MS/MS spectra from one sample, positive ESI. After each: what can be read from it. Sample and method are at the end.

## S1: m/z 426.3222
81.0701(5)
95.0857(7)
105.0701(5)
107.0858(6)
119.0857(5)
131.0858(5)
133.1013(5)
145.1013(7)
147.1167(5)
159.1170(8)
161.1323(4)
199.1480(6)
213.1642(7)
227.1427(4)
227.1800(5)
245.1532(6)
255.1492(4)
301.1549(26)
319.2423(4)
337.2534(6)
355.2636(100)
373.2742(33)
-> Likely Muricholic acid, CC(CCC(=O)O)C1CCC2C3C(O)C(O)C4CC(O)CCC4(C)C3CCC12C (C24H40O5, [M+NH4]+). Class: Steroids and steroid derivatives. Retention time: 5.0 min.
Chance of each structure for C24H40O5 [M+NH4]+: Muricholic acid, CC(CCC(=O)O)C1CCC2C3C(O)C(O)C4CC(O)CCC4(C)C3CCC12C: 70%; CC(CCC(=O)O)C1CCC2C3C(O)CC4CC(O)CCC4(C)C3C(O)CC12C: 5%; something else: 25%
Peaks: m/z 373.2742 C24H37O3+ loss of 2 H2O + NH3; m/z 355.2636 C24H35O2+ loss of H9NO3; m/z 337.2534 C24H33O+ loss of H11NO4; m/z 227.1800 C17H23+; m/z 227.1427 C16H19O+; m/z 213.1642 C16H21+; m/z 199.1480 C15H19+; m/z 159.1170 C12H15+; m/z 147.1167 C11H15+; m/z 145.1013 C11H13+; m/z 133.1013 C10H13+; m/z 131.0858 C10H11+; m/z 119.0857 C9H11+; m/z 107.0858 C8H11+; m/z 105.0701 C8H9+; m/z 95.0857 C7H11+; m/z 81.0701 C6H9+

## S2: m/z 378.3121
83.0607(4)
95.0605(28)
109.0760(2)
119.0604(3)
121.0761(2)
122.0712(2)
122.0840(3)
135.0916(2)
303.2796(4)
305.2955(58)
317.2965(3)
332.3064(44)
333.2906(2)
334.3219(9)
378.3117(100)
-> Ion C22H40N3O2+, likely [M+H]+ of C22H39N3O2; structure open. Class: Carboxylic acids and derivatives. A better scan would help confirm this. Retention time: 4.9 min.
Chance of each structure for C22H39N3O2 [M+H]+: CCCCCCCCCCCCCCCC1NC(C(=O)O)Cc2[nH]cnc21 (in silico): 16%; something else: 84%
Peaks: m/z 378.3117 C22H40N3O2+ precursor; m/z 334.3219 C21H40N3+ loss of CO2; m/z 333.2906 C21H37N2O+ loss of CH3NO; m/z 332.3064 C21H38N3+ loss of CH2O2; m/z 305.2955 C20H37N2+ loss of C2H3NO2; m/z 303.2796 C20H35N2+ loss of C2H5NO2; m/z 119.0604 C7H7N2+; m/z 109.0760 C6H9N2+; m/z 95.0605 C5H7N2+; m/z 83.0607 C4H7N2+

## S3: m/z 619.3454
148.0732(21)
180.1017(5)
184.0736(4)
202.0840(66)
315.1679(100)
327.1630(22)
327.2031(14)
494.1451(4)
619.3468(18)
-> [M+Na]+ of C33H48N4O6; a weak lead is Stercobilinogen, CCC1C(=O)NC(Cc2[nH]c(Cc3[nH]c(CC4NC(=O)C(C)C4CC)c(C)c3CCC(=O)O)c(CCC(=O)O)c2C)C1C or something close to it. Retention time: 5.3 min.
Chance of each structure for C33H48N4O6 [M+Na]+: Stercobilinogen, CCC1C(=O)NC(Cc2[nH]c(Cc3[nH]c(CC4NC(=O)C(C)C4CC)c(C)c3CCC(=O)O)c(CCC(=O)O)c2C)C1C: 44%; something else: 56%
Peaks: m/z 619.3468 C33H48N4NaO6+ precursor; m/z 327.2031 C15H27N4O4+; m/z 327.1630 C12H24N4NaO5+; m/z 315.1679 C16H24N2NaO3+; m/z 202.0840 C10H13NNaO2+; m/z 184.0736 C10H11NNaO+; m/z 180.1017 C10H14NO2+; m/z 148.0732 C7H11NNaO+

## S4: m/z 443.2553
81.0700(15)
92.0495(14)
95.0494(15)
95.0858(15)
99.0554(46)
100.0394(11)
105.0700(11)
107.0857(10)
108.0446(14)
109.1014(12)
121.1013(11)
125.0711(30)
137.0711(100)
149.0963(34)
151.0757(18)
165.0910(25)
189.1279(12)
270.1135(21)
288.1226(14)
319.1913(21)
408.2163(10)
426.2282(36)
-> Tentative composition C25H35N2O5+. Retention time: 5.0 min.
Peaks: m/z 426.2282 C25H32NO5+ loss of NH3; m/z 408.2163 C25H30NO4+ loss of H2O + NH3; m/z 319.1913 C19H27O4+; m/z 288.1226 C16H18NO4+; m/z 270.1135 C16H16NO3+; m/z 189.1279 C13H17O+; m/z 165.0910 C10H13O2+; m/z 151.0757 C9H11O2+; m/z 149.0963 C10H13O+; m/z 137.0711 C7H9N2O+; m/z 125.0711 C6H9N2O+; m/z 109.1014 C8H13+; m/z 108.0446 C6H6NO+; m/z 107.0857 C8H11+; m/z 105.0700 C8H9+; m/z 100.0394 C4H6NO2+; m/z 99.0554 C4H7N2O+; m/z 95.0858 C7H11+; m/z 95.0494 C6H7O+; m/z 92.0495 C6H6N+; m/z 81.0700 C6H9+

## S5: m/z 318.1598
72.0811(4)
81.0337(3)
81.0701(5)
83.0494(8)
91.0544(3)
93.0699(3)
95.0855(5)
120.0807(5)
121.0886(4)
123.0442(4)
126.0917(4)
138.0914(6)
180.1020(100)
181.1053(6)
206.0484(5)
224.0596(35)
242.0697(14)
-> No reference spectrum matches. No confident formula. Fragments with one fitting formula: 138.0914 C8H12NO+, 120.0807 C8H10N+, 95.0855 C7H11+, 83.0494 C5H7O+, 81.0701 C6H9+. Retention time: 5.2 min.

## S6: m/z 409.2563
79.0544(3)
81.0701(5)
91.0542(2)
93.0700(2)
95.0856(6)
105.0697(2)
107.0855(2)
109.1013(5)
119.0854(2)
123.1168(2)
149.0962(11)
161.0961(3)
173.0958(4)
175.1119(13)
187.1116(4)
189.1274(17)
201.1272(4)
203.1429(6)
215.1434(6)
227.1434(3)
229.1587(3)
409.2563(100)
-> Tentative composition C21H38NaO6+. This ion alone may not settle the call. Retention time: 5.2 min.
Peaks: m/z 409.2563 C21H38NaO6+ precursor; m/z 215.1434 C15H19O+; m/z 203.1429 C14H19O+; m/z 201.1272 C14H17O+; m/z 189.1274 C13H17O+; m/z 187.1116 C13H15O+; m/z 175.1119 C12H15O+; m/z 173.0958 C12H13O+; m/z 161.0961 C11H13O+; m/z 149.0962 C10H13O+; m/z 123.1168 C9H15+; m/z 119.0854 C9H11+; m/z 109.1013 C8H13+; m/z 107.0855 C8H11+; m/z 105.0697 C8H9+; m/z 95.0856 C7H11+; m/z 93.0700 C7H9+; m/z 91.0542 C7H7+; m/z 81.0701 C6H9+; m/z 79.0544 C6H7+

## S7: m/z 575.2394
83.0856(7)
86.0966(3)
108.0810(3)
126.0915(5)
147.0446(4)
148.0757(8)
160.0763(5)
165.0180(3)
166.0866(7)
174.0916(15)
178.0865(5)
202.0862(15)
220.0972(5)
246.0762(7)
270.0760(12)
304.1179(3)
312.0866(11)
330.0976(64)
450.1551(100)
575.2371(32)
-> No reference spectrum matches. Ranked ion formulas (unconfirmed): C32H35N2O8+ (100% of fragment height). Fragments with one fitting formula: 166.0866 C9H12NO2+, 126.0915 C7H12NO+, 83.0856 C6H11+. Retention time: 5.0 min.

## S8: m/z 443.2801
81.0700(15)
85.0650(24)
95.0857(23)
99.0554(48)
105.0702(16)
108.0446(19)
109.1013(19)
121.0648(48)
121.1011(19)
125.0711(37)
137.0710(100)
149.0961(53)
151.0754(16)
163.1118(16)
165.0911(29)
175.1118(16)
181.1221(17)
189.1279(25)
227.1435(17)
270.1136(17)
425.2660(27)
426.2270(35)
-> The ion is C27H39O5+. A better scan would help confirm this. Retention time: 5.0 min.
Peaks: m/z 227.1435 C16H19O+; m/z 189.1279 C13H17O+; m/z 181.1221 C11H17O2+; m/z 175.1118 C12H15O+; m/z 165.0911 C10H13O2+; m/z 163.1118 C11H15O+; m/z 151.0754 C9H11O2+; m/z 149.0961 C10H13O+; m/z 121.0648 C8H9O+; m/z 109.1013 C8H13+; m/z 105.0702 C8H9+; m/z 95.0857 C7H11+; m/z 85.0650 C5H9O+; m/z 81.0700 C6H9+

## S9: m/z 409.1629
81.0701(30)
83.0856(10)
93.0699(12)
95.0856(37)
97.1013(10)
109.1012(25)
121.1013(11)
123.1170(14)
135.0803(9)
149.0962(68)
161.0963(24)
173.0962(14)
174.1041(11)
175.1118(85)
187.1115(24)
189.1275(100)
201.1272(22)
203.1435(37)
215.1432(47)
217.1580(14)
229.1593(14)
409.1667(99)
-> Tentative composition C22H26NaO6+. Retention time: 5.3 min.
Peaks: m/z 409.1667 C22H26NaO6+ precursor; m/z 229.1593 C16H21O+; m/z 217.1580 C15H21O+; m/z 215.1432 C15H19O+; m/z 203.1435 C14H19O+; m/z 201.1272 C14H17O+; m/z 189.1275 C13H17O+; m/z 187.1115 C13H15O+; m/z 175.1118 C12H15O+; m/z 174.1041 C12H14O+•; m/z 173.0962 C12H13O+; m/z 161.0963 C11H13O+; m/z 149.0962 C10H13O+; m/z 135.0803 C9H11O+; m/z 123.1170 C9H15+; m/z 109.1012 C8H13+; m/z 97.1013 C7H13+; m/z 95.0856 C7H11+; m/z 93.0699 C7H9+; m/z 83.0856 C6H11+; m/z 81.0701 C6H9+

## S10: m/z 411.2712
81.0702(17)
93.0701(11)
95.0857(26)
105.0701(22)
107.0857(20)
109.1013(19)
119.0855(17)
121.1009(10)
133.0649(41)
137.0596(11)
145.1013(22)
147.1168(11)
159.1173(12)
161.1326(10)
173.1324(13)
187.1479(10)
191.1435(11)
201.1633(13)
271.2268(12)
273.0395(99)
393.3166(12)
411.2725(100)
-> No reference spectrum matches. No confident formula. Fragments with one fitting formula: 173.1324 C13H17+, 161.1326 C12H17+, 159.1173 C12H15+, 147.1168 C11H15+, 145.1013 C11H13+, 119.0855 C9H11+, 109.1013 C8H13+, 107.0857 C8H11+, 105.0701 C8H9+, 95.0857 C7H11+, 93.0701 C7H9+, 81.0702 C6H9+. Retention time: 5.0 min.

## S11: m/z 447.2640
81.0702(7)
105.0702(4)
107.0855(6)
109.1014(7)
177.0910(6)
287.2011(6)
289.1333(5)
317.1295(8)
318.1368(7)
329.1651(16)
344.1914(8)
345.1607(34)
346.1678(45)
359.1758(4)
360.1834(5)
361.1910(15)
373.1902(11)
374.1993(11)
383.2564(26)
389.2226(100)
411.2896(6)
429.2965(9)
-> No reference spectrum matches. Ranked ion formulas (unconfirmed): C28H35N2O3+ (82% of fragment height). Fragments with one fitting formula: 109.1014 C8H13+, 107.0855 C8H11+, 81.0702 C6H9+. Retention time: 5.2 min.

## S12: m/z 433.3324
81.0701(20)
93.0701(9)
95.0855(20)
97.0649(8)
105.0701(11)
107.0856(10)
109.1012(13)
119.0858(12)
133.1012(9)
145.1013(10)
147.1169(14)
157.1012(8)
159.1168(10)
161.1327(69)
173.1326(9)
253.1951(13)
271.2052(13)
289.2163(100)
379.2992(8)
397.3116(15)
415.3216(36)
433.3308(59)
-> Likely Chlorogenin, CC1CCC2(OC1)OC1CC3C4CC(O)C5CC(O)CCC5(C)C4CCC3(C)C1C2C or a close isomer (C27H44O4, [M+H]+). Class: Prenol lipids. Retention time: 4.9 min.
Chance of each structure for C27H44O4 [M+H]+: Gitogenin, CC1CCC2(OC1)OC1CC3C4CCC5CC(O)C(O)CC5(C)C4CCC3(C)C1C2C: 19%; CC1CCC2(OC1)OC1CC3C4CCC5C(O)C(O)CCC5(C)C4CCC3(C)C1C2C: 11%; Chlorogenin, CC1CCC2(OC1)OC1CC3C4CC(O)C5CC(O)CCC5(C)C4CCC3(C)C1C2C: 7%; 5beta-spirostan-1beta,3alpha-diol, CC1CCC2(OC1)OC1CC3C4CCC5CC(O)CC(O)C5(C)C4CCC3(C)C1C2C: 6%; CC1CCC2(OC1)OC1CC3C4CC(O)C5CCC(O)CC5(C)C4CCC3(C)C1C2C: 5%; something else: 52%
Peaks: m/z 433.3308 C27H45O4+ precursor; m/z 415.3216 C27H43O3+ loss of H2O; m/z 397.3116 C27H41O2+ loss of 2 H2O; m/z 379.2992 C27H39O+ loss of 3 H2O; m/z 289.2163 C19H29O2+; m/z 271.2052 C19H27O+; m/z 173.1326 C13H17+; m/z 161.1327 C12H17+; m/z 159.1168 C12H15+; m/z 157.1012 C12H13+; m/z 147.1169 C11H15+; m/z 145.1013 C11H13+; m/z 133.1012 C10H13+; m/z 119.0858 C9H11+; m/z 109.1012 C8H13+; m/z 107.0856 C8H11+; m/z 105.0701 C8H9+; m/z 97.0649 C6H9O+; m/z 95.0855 C7H11+; m/z 93.0701 C7H9+; m/z 81.0701 C6H9+

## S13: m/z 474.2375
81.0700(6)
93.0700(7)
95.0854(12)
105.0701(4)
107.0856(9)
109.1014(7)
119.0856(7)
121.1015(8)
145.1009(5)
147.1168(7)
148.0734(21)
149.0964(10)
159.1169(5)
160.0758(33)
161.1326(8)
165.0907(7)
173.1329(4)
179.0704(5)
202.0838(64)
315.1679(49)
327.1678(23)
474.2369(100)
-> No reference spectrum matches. No confident formula. Fragments with one fitting formula: 173.1329 C13H17+, 161.1326 C12H17+, 159.1169 C12H15+, 149.0964 C10H13O+, 147.1168 C11H15+, 145.1009 C11H13+, 119.0856 C9H11+, 109.1014 C8H13+, 107.0856 C8H11+, 105.0701 C8H9+, 95.0854 C7H11+, 93.0700 C7H9+, 81.0700 C6H9+. Retention time: 5.0 min.

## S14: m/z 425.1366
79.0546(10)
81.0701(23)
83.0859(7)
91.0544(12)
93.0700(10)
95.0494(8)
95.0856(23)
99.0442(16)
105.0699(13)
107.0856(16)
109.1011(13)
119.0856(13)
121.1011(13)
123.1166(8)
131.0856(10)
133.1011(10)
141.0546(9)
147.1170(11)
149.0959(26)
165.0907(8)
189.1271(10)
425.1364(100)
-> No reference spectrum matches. No confident formula. Fragments with one fitting formula: 149.0959 C10H13O+, 147.1170 C11H15+, 141.0546 C7H9O3+, 133.1011 C10H13+, 131.0856 C10H11+, 123.1166 C9H15+, 119.0856 C9H11+, 109.1011 C8H13+, 107.0856 C8H11+, 105.0699 C8H9+, 99.0442 C5H7O2+, 95.0856 C7H11+, 95.0494 C6H7O+, 93.0700 C7H9+, 91.0544 C7H7+, 83.0859 C6H11+, 81.0701 C6H9+, 79.0546 C6H7+. Commonly read as 91.0544 (benzyl or tropylium), though other structures fit. Retention time: 5.1 min.

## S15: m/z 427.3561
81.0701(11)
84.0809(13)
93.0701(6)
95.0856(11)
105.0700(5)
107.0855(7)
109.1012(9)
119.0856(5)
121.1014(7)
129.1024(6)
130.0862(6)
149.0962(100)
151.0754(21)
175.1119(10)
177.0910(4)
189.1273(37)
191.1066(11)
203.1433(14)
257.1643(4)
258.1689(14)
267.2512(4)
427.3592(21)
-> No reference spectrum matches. No confident formula. Fragments with one fitting formula: 151.0754 C9H11O2+, 149.0962 C10H13O+, 130.0862 C6H12NO2+, 129.1024 C6H13N2O+, 119.0856 C9H11+, 109.1012 C8H13+, 107.0855 C8H11+, 95.0856 C7H11+, 93.0701 C7H9+, 84.0809 C5H10N+, 81.0701 C6H9+. Retention time: 5.1 min.

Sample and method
Organisms in the study include: Homo sapiens, Solanum lycopersicum
MS platform: Q Exactive
Study design: Benchmark dataset of mixtures of four extracts (human serum reference material, two human fecal samples, tomato seedling) combined at defined ratios. Runs were acquired on a Q Exactive under three chromatographic conditions to test ordination methods on gradients of sample proportions.
Material: mixture of extracts
Extract: 70/30 methanol/water, SPE
Method: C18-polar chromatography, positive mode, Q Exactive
Group: mixture percent fecal 1_fecal 2_tomato_serum: 50_50_0_0
Project: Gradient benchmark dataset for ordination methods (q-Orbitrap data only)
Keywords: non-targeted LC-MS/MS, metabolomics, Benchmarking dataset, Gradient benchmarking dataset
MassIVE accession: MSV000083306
